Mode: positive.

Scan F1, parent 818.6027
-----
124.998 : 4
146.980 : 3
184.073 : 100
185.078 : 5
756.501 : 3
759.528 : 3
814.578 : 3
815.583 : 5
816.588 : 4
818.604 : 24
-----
Likely formula C48H84NO7P ([M+H]+, ion C48H85NO7P+). RT 695 s.
Assigned peaks: m/z 818.604 C48H85NO7P+ (precursor) | m/z 184.073 C5H15NO4P+

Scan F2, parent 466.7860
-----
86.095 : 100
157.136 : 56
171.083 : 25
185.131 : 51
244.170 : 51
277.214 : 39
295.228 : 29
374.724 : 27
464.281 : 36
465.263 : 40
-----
No formula scored well. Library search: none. RT 243 s.

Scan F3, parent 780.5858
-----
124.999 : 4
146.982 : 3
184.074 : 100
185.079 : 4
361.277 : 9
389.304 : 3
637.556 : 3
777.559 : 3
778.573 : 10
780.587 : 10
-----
Best ion formula, uncertain: C45H83NO7P+. This scan alone may not settle the call. RT 746 s.
Assigned peaks: m/z 780.587 C45H83NO7P+ (precursor) | m/z 184.074 C5H15NO4P+

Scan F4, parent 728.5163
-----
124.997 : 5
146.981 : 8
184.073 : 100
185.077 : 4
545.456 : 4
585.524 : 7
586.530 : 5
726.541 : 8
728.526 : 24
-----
Best ion formula, uncertain: C38H76NNaO8P+. Class: Glycerophospholipids. This scan alone may not settle the call. RT 614 s.
Assigned peaks: m/z 728.526 C38H76NNaO8P+ (precursor) | m/z 586.530 C35H73NO3P+ (loss of C3H3NaO5) | m/z 146.981 C2H5NaO4P+

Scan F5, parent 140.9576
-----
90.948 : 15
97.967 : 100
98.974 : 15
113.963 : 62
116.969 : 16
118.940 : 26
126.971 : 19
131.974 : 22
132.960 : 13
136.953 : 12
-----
Likely inorganic or metal-containing ion. RT 900 s.

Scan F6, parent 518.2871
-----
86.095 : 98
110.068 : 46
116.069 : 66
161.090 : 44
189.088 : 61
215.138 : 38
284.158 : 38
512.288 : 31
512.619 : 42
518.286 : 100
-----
Low-mass fragments fit 116.069 C5H10NO2+. No formula scored well. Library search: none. RT 215 s.

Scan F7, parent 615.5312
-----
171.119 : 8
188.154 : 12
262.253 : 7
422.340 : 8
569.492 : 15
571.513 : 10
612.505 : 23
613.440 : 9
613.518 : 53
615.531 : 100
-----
Best ion formula, uncertain: C40H71O4+. This scan alone may not settle the call. RT 860 s.

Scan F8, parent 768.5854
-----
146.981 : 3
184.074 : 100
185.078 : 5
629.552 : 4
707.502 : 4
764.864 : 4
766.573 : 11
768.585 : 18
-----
Best ion formula, uncertain: C44H83NO7P+. This scan alone may not settle the call. RT 769 s.

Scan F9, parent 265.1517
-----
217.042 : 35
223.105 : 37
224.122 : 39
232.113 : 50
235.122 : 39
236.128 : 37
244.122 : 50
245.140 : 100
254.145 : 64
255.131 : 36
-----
Precursor loses C3H6 to 223.105. No formula scored well. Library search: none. RT 379 s.

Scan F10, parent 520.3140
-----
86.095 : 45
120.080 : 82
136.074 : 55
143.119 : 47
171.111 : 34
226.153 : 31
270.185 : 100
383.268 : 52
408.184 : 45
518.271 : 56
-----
Low-mass fragments fit 120.080 C8H10N+, 86.095 C5H12N+. Possible markers: 120.080 (phenylalanine immonium), 86.095 (leucine or isoleucine immonium). No formula scored well. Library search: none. RT 200 s.

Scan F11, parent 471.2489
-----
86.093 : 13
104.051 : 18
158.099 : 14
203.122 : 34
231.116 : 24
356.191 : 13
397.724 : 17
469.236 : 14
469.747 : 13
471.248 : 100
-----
No formula scored well. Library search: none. RT 136 s.

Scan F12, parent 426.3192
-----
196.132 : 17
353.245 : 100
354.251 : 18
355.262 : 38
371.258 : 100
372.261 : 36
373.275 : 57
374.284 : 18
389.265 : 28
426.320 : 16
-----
The ion is C24H44NO5+. This scan alone may not settle the call. Much of the strong signal is not assigned to this ion. RT 295 s.

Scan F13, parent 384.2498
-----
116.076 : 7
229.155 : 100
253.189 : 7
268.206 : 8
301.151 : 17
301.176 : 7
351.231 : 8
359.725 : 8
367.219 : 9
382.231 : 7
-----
Likely formula C19H33N3O5 ([M+H]+, ion C19H34N3O5+). RT 242 s.
Assigned peaks: m/z 301.176 C14H25N2O5+ (loss of C5H9N) | m/z 253.189 C14H25N2O2+ (loss of C5H9NO3) | m/z 229.155 C11H21N2O3+ (loss of C8H13NO2)

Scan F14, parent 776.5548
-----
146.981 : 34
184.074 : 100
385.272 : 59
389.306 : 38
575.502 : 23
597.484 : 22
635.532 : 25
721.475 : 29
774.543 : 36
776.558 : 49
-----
The ion is C45H79NO7P+. This scan alone may not settle the call. RT 717 s.

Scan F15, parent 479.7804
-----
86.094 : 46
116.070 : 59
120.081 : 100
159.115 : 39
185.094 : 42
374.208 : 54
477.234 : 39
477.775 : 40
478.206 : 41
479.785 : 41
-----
Low-mass fragments fit 159.115 C12H15+, 120.081 C8H10N+, 116.070 C5H10NO2+. Possible markers: 120.081 (phenylalanine immonium). No formula scored well. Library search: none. RT 166 s.

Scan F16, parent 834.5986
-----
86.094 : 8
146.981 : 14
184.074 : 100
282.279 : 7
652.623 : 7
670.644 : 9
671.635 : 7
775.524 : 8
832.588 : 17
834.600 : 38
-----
Likely the lipid PC 40:6 (C48H84NO8P, [M+H]+). RT 718 s.
Assigned peaks: m/z 834.600 C48H85NO8P+ (precursor) | m/z 775.524 C45H76O8P+ (loss of C3H9N) | m/z 670.644 C45H84NO2+ (loss of C3HO6P) | m/z 282.279 C18H36NO+ | m/z 184.074 C5H15NO4P+

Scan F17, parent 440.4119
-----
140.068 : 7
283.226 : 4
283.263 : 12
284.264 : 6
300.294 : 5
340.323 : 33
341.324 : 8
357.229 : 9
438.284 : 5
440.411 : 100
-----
Best ion formula, uncertain: C27H54NO3+. This scan alone may not settle the call. RT 514 s.

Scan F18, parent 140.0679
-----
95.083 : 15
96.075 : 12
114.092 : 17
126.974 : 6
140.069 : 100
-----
Best ion formula, uncertain: C5H11NNaO2+. This ion alone may not settle the call. RT 575 s.

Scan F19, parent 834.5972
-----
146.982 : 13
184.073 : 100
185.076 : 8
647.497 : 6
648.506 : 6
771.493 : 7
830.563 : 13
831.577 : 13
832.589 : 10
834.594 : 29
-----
Likely the lipid PC 40:6 (C48H84NO8P, [M+H]+). RT 684 s.
Assigned peaks: m/z 647.497 C36H72O7P+ (loss of C12H13NO) | m/z 184.073 C5H15NO4P+

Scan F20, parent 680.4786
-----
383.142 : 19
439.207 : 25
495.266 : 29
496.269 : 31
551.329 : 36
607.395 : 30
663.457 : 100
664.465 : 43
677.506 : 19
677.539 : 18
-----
Best ion formula, uncertain: C42H67NO4P+. This scan alone may not settle the call. RT 734 s.

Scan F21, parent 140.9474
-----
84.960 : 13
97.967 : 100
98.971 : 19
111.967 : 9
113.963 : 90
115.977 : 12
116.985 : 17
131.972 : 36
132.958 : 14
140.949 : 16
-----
Likely inorganic or metal-containing ion. RT 899 s.

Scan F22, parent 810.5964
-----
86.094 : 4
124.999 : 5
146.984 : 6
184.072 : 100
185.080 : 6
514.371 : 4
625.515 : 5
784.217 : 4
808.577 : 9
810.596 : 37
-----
Likely formula C46H84NO8P ([M+H]+, ion C46H85NO8P+). Class: Glycerophospholipids. RT 830 s.
Assigned peaks: m/z 810.596 C46H85NO8P+ (precursor) | m/z 185.080 C9H13O4+ | m/z 184.072 C5H15NO4P+ | m/z 146.984 C4H4O4P+ | m/z 124.999 C2H6O4P+

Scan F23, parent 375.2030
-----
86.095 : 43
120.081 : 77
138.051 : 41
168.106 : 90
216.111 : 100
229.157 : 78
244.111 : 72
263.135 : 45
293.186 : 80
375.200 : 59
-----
Best ion formula, uncertain: C19H27N4O4+. This scan alone may not settle the call. RT 193 s.
Assigned peaks: m/z 375.200 C19H27N4O4+ (precursor) | m/z 293.186 C16H25N2O3+ (loss of C3H2N2O) | m/z 244.111 C18H14N+ (loss of CH13N3O4) | m/z 229.157 C16H21O+ (loss of C3H6N4O3) | m/z 216.111 C12H14N3O+ (loss of C7H13NO3) | m/z 120.081 C8H10N+
Structure candidates for C19H26N4O4 [M+H]+, most likely first: CCC(C)C(NC(=O)CNC(=O)C(N)Cc1c[nH]c2ccccc12)C(=O)O: 0.10 | CC(C)CC(NC(=O)C(Cc1c[nH]c2ccccc12)NC(=O)CN)C(=O)O: 0.08 | CCC(C)C(NC(=O)C(Cc1c[nH]c2ccccc12)NC(=O)CN)C(=O)O: 0.07 | CC(C)CC(NC(=O)CNC(=O)C(N)Cc1c[nH]c2ccccc12)C(=O)O: 0.04 | CCC(C)C(NC(=O)C(N)Cc1c[nH]c2ccccc12)C(=O)NCC(=O)O: 0.03 | not listed: 0.68

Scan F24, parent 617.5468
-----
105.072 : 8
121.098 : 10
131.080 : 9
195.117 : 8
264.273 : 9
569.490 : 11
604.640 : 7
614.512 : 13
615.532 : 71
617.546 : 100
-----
Low-mass fragments fit 131.080 C5H11N2O2+. No formula scored well. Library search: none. RT 861 s.

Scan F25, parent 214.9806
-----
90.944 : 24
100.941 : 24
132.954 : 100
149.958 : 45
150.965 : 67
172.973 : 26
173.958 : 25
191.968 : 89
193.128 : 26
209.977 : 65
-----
Likely inorganic or metal-containing ion. RT 902 s.

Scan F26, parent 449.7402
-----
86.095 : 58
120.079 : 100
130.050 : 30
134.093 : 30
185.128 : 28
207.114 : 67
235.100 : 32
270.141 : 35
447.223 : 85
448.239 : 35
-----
Low-mass fragments fit 130.050 C5H8NO3+. No formula scored well. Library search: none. RT 198 s.

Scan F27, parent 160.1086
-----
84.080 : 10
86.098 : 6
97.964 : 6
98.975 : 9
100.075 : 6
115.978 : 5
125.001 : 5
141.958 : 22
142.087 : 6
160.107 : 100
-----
Low-mass fragments fit 84.080 C5H10N+. Possible markers: 84.080 (lysine or pipecolate immonium). No formula scored well. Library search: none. RT 39 s.

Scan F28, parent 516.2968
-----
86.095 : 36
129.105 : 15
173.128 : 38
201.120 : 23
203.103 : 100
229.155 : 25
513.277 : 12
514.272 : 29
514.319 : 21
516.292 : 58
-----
Low-mass fragments fit 86.095 C5H12N+. Possible markers: 86.095 (leucine or isoleucine immonium). No formula scored well. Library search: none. RT 169 s.

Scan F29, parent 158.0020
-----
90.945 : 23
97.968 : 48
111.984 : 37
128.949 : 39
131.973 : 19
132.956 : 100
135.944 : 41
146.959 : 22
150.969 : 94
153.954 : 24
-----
Likely inorganic or metal-containing ion. RT 901 s.

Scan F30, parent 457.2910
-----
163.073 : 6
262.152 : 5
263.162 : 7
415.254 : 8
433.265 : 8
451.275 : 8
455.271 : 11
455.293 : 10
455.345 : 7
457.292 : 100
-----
No formula scored well. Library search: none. RT 491 s.

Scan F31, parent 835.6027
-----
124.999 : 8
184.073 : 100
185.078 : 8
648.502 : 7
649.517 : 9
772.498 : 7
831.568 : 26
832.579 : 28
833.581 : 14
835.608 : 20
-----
Likely the lipid PC 40:6 (C48H84NO8P, [M+H]+). The selected precursor is its M+1 isotope peak. RT 662 s.

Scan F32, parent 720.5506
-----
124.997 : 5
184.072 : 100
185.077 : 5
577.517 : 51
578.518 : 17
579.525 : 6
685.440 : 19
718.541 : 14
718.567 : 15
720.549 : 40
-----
The ion is C39H79NO8P+. Class: Glycerophospholipids. This scan alone may not settle the call. RT 706 s.
Assigned peaks: m/z 720.549 C39H79NO8P+ (precursor) | m/z 577.517 C37H69O4+ (loss of C2H10NO4P) | m/z 184.072 C5H15NO4P+

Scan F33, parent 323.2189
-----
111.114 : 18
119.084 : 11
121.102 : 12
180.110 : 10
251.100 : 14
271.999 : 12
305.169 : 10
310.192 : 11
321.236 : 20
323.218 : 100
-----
Low-mass fragments fit 119.084 C9H11+. No formula scored well. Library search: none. RT 430 s.

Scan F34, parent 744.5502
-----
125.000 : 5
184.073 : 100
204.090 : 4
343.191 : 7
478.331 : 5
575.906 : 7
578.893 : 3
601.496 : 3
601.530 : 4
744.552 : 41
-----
Best ion formula, uncertain: C41H79NO8P+. Class: Glycerophospholipids. RT 568 s.
Assigned peaks: m/z 744.552 C41H79NO8P+ (precursor) | m/z 601.530 C36H74O4P+ (loss of C5H5NO4) | m/z 184.073 C5H15NO4P+ | m/z 125.000 C2H6O4P+

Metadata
Species: Mus musculus
MS platform: maXis
Preparation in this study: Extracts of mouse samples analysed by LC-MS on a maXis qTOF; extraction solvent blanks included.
Genotype: Iga knockout
Model: MUP-uPA
Dataset: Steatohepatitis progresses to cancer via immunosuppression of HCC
Tags: HCC, NAFLD, NASH
MassIVE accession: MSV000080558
